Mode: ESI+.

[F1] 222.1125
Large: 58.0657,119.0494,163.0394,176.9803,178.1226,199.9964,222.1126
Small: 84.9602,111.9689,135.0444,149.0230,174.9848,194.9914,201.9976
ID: Ion formula probably C12H16NO3+. Some main peaks are unassigned, so the spectrum may be mixed. RT = 0.9 min

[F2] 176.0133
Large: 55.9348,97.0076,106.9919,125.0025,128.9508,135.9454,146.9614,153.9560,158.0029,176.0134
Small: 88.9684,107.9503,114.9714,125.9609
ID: Reads as inorganic or metal-containing ion. This scan alone may not settle the call. Confidence 0.78. RT = 0.9 min

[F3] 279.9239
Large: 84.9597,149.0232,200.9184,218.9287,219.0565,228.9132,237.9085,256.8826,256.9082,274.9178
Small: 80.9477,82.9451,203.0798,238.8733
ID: Reads as inorganic or metal-containing ion. Confidence 0.80. RT = 0.9 min

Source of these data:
Source: Leptospira
MS platform: Q Exactive
Preparation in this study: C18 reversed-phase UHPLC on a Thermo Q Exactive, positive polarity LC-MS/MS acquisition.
Method: C18 RP-UHPLC Q Exactive positive mode
